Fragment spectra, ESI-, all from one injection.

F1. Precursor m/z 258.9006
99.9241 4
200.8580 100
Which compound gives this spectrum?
Reads as inorganic or metal-containing ion. A better scan would help confirm this. Estimated probability 0.78. RT 408 s. Collision energy 21.5.

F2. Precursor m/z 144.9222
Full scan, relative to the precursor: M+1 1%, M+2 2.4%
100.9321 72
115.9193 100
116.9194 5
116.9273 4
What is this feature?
Reads as inorganic or metal-containing ion. Estimated probability 0.80. RT 409 s. Collision energy 21.5.

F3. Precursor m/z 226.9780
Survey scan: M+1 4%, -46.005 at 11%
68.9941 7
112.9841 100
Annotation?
Reads as inorganic or metal-containing ion. Estimated probability 0.65. RT 411 s. Collision energy 21.5.

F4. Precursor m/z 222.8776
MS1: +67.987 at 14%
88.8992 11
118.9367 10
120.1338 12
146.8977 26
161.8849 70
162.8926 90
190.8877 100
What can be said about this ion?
Reads as inorganic or metal-containing ion. Estimated probability 0.80. RT 411 s. Collision energy 21.5.

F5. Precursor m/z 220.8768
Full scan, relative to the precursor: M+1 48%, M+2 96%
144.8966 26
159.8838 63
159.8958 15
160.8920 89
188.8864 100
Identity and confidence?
Reads as inorganic or metal-containing ion. Estimated probability 0.80. RT 412 s. Collision energy 21.5.

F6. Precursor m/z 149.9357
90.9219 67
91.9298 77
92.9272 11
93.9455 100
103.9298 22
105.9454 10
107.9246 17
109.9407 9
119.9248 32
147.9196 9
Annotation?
Reads as inorganic or metal-containing ion. Estimated probability 0.80. RT 413 s. Collision energy 21.5.

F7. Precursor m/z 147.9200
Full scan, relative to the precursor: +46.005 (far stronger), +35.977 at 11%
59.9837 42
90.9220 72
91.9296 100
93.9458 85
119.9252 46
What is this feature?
Reads as inorganic or metal-containing ion. Estimated probability 0.65. RT 414 s. Collision energy 21.5.

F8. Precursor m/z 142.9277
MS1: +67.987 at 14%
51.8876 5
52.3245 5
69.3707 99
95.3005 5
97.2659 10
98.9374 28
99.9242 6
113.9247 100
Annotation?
Reads as inorganic or metal-containing ion. Estimated probability 0.80. RT 414 s. Collision energy 21.5.

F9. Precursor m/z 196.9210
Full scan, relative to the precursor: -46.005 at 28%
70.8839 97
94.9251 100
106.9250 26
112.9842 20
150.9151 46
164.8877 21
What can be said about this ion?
Reads as inorganic or metal-containing ion. Estimated probability 0.80. RT 415 s. Collision energy 21.5.

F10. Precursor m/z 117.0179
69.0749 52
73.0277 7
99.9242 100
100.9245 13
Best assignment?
Reads as inorganic or metal-containing ion. A better scan would help confirm this. Estimated probability 0.78. The spectrum may be mixed. RT 415 s. Collision energy 21.5.

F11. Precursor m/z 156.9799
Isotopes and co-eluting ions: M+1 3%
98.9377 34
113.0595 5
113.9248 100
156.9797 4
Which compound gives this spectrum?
Reads as inorganic or metal-containing ion. Estimated probability 0.80. RT 416 s. Collision energy 21.5.

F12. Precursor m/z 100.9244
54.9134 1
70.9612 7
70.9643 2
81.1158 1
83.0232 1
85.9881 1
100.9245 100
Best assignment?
Reads as inorganic or metal-containing ion. Estimated probability 0.65. The spectrum may be mixed. RT 416 s. Collision energy 21.5.

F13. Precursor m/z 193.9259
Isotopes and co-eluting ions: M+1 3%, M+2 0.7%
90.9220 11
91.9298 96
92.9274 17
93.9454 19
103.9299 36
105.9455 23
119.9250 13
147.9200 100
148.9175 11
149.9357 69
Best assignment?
Reads as inorganic or metal-containing ion. Estimated probability 0.80. RT 417 s. Collision energy 21.5.

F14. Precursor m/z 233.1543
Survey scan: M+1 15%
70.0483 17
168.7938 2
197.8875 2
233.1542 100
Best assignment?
Tentative composition C15H21O2-. A better scan would help confirm this. RT 417 s. Collision energy 21.5.

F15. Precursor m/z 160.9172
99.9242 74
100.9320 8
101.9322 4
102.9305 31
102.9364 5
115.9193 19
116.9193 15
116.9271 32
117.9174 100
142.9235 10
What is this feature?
Reads as inorganic or metal-containing ion. Estimated probability 0.80. The spectrum may be mixed. RT 418 s. Collision energy 21.5.

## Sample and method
Organism or sample type: Solanum lycopersicum
MS platform: Thermo Q Exactive Plus Orbitrap
Preparation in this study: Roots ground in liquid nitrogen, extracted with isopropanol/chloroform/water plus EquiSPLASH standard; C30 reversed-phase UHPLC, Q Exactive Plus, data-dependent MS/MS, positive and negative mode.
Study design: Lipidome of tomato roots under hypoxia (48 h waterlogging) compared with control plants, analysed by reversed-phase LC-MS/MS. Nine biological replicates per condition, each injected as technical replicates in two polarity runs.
Material: roots
Extract: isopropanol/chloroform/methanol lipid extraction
Treatment: control (no waterlogging)
Strain: Moneymaker
Method: C30 reversed phase, negative mode
Study: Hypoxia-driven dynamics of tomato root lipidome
